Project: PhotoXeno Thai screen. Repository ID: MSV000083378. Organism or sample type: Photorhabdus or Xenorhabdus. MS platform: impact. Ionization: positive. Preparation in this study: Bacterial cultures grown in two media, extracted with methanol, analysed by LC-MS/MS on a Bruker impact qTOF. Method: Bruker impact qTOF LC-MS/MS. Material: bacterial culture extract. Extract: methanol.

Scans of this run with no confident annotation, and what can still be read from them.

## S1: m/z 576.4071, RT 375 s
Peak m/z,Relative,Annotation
326.2438,1.000,
213.1595,0.248,C11H21N2O2+
439.3279,0.223,
327.2470,0.174,
185.1646,0.166,C10H21N2O+
196.1330,0.097,C11H18NO2+
440.3313,0.054,
142.0858,0.036,
114.0903,0.029,
214.1630,0.028,
328.2498,0.021,
133.0858,0.018,
186.1679,0.016,
251.1755,0.015,
129.1013,0.014,
227.1754,0.013,
100.0744,0.012,
197.1369,0.011,
Assignment: Ion C31H54N5O5+, likely [M+H]+ of C31H53N5O5; structure open. Likely class: Carboxylic acids and derivatives. Estimated probability 0.79.
Structure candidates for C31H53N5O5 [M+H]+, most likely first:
CNC(C(=O)NC(C(=O)N(C)C(C(=O)N(C)C(C(=O)NCCc1ccc(O)cc1)C(C)C)C(C)C)C(C)C)C(C)C, p=0.22
CNC(C(=O)NC(C(=O)N(C)C(C(=O)N(C)C(C(=O)NCCc1ccccc1O)C(C)C)C(C)C)C(C)C)C(C)C (in silico), p=0.06
none of these, p=0.72

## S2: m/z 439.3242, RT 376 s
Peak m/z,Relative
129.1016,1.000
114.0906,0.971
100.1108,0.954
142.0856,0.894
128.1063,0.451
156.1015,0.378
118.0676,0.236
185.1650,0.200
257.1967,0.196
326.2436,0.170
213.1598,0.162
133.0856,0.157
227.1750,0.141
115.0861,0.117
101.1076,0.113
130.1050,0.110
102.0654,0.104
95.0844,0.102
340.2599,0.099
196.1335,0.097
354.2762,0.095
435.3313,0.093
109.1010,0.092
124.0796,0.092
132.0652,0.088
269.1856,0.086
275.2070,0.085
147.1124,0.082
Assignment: By mass alone: 115.0861 C5H11N2O+, 109.1010 C8H13+, 101.1076 C5H13N2+, 100.1108 C6H14N+.

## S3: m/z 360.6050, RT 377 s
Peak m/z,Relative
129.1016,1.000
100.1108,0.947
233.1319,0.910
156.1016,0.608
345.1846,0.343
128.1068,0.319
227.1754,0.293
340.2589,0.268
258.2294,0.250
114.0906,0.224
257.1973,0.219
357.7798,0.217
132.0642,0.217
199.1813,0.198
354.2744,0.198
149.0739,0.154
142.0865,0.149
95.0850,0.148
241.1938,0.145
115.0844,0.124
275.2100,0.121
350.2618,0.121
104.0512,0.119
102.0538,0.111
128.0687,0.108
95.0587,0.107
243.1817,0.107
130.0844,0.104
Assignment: By mass alone: 132.0642 C5H10NO3+, 115.0844 C5H11N2O+, 102.0538 C4H8NO2+, 100.1108 C6H14N+.

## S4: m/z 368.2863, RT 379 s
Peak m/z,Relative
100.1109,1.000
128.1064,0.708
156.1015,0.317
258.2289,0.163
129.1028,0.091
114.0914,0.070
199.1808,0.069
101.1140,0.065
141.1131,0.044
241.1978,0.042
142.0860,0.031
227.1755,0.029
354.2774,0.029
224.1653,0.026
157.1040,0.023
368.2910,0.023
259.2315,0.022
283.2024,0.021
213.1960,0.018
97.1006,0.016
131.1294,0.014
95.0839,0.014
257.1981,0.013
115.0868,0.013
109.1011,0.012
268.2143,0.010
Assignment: Formula candidates: C20H38N3O3+ (84% of fragment height). By mass alone: 100.1109 C6H14N+.

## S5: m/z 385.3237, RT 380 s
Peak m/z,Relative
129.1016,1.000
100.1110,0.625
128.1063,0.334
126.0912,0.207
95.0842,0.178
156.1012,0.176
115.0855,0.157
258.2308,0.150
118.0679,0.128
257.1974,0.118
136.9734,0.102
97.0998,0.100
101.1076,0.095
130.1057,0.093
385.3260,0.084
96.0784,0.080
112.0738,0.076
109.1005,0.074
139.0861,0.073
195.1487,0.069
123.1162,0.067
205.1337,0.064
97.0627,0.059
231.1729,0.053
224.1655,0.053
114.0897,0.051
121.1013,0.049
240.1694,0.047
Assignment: By mass alone: 115.0855 C5H11N2O+, 101.1076 C5H13N2+, 100.1110 C6H14N+, 97.0998 C7H13+.

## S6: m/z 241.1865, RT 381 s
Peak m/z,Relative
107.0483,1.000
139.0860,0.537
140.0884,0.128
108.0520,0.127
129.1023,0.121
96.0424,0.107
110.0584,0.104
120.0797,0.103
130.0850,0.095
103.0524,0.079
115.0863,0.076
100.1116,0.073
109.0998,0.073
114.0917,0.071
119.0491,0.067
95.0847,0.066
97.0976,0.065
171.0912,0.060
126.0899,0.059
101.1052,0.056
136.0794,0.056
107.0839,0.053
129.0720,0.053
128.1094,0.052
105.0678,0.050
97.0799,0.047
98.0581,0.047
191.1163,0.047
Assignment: By mass alone: 101.1052 C5H13N2+, 100.1116 C6H14N+.

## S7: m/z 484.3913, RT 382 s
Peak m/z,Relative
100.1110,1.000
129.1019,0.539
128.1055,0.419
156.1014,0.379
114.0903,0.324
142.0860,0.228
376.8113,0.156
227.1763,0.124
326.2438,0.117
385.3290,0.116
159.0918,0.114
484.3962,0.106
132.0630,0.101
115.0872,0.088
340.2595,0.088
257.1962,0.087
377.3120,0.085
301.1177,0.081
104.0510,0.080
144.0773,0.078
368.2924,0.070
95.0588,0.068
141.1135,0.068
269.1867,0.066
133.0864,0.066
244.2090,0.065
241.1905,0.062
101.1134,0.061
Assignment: By mass alone: 132.0630 C5H10NO3+, 115.0872 C5H11N2O+, 100.1110 C6H14N+.

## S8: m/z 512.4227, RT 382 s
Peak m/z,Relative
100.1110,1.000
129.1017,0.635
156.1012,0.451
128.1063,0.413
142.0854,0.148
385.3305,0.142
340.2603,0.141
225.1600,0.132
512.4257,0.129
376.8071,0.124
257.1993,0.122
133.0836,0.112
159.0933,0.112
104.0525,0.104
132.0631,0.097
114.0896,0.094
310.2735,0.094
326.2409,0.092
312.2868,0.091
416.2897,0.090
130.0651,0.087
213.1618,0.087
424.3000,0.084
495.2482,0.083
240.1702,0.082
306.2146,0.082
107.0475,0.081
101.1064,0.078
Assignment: By mass alone: 132.0631 C5H10NO3+, 101.1064 C5H13N2+, 100.1110 C6H14N+.

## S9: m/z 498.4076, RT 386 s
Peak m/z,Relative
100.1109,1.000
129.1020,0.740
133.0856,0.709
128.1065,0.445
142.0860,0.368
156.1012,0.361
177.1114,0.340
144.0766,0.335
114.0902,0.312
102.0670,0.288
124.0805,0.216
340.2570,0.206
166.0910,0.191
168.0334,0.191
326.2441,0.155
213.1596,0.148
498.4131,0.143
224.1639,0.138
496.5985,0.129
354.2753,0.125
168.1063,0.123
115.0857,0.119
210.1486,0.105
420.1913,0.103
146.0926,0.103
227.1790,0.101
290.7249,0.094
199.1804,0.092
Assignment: By mass alone: 115.0857 C5H11N2O+, 100.1109 C6H14N+.

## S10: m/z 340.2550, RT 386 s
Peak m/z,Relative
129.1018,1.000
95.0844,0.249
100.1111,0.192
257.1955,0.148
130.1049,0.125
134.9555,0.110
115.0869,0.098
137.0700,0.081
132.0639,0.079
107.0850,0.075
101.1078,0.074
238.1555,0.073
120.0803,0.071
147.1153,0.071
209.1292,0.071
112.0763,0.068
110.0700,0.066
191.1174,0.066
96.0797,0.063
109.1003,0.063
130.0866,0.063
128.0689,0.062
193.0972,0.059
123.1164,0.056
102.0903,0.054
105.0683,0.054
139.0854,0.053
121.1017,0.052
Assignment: Formula candidates: C18H34N3O3+ (86% of fragment height). By mass alone: 132.0639 C5H10NO3+, 121.1017 C9H13+, 115.0869 C5H11N2O+, 101.1078 C5H13N2+, 100.1111 C6H14N+.

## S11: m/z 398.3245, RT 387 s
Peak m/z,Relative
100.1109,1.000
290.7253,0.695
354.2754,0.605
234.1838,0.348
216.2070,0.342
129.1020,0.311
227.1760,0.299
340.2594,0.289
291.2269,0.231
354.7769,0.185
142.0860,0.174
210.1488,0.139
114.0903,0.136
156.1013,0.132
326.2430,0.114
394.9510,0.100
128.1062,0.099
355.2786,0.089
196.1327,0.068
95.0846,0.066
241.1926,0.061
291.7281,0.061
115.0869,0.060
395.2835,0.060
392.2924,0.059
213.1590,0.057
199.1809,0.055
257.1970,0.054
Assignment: By mass alone: 115.0869 C5H11N2O+, 100.1109 C6H14N+.

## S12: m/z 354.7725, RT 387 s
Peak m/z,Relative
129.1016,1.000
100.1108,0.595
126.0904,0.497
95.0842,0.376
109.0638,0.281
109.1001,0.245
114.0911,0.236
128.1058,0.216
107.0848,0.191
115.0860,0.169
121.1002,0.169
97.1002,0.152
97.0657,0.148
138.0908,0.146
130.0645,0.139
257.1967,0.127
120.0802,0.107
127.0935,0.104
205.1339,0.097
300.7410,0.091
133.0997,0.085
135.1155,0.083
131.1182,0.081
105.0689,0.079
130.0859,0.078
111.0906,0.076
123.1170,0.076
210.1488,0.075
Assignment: By mass alone: 123.1170 C9H15+, 115.0860 C5H11N2O+, 100.1108 C6H14N+, 97.1002 C7H13+.

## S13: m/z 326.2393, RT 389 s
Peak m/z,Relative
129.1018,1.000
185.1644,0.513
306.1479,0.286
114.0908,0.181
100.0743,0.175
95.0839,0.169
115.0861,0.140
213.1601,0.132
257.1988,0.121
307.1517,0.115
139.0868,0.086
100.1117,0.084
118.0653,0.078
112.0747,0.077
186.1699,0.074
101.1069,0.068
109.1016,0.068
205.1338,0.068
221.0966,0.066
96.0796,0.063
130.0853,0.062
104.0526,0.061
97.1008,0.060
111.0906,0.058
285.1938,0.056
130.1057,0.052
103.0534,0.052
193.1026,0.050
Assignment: By mass alone: 115.0861 C5H11N2O+, 109.1016 C8H13+, 101.1069 C5H13N2+, 100.1117 C6H14N+, 97.1008 C7H13+.

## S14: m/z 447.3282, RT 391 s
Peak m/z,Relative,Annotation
326.2438,1.000,
213.1596,0.467,C11H21N2O2+
185.1649,0.390,C10H21N2O+
235.1805,0.250,C14H23N2O+
327.2470,0.176,
114.0905,0.080,C6H12NO+
142.0856,0.056,C7H12NO2+
214.1629,0.056,
100.0747,0.043,C5H10NO+
186.1682,0.039,
236.1833,0.037,
100.1109,0.033,
328.2501,0.023,
129.1020,0.019,
128.0703,0.014,
128.1067,0.014,
156.1020,0.013,
241.1542,0.013,
Assignment: Ion C25H43N4O3+, likely [M+H]+ of C25H42N4O3; structure open. Estimated probability 0.89.
Structure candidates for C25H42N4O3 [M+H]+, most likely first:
CNC(C(=O)NC(C(=O)N(C)C(C(=O)NCCc1ccccc1)C(C)C)C(C)C)C(C)C, p=0.45
CC(C)C(N)C(=O)N(C)C(C(=O)N(C)C(C(=O)NCCc1ccccc1)C(C)C)C(C)C (in silico), p=0.05
none of these, p=0.50

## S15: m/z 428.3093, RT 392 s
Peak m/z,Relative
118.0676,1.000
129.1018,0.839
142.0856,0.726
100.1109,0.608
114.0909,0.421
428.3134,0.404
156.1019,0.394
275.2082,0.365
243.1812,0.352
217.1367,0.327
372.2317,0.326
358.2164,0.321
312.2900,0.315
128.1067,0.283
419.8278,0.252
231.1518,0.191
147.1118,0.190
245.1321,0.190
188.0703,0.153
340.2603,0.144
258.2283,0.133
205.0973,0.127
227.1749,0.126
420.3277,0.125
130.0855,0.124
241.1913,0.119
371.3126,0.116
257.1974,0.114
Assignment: By mass alone: 100.1109 C6H14N+.
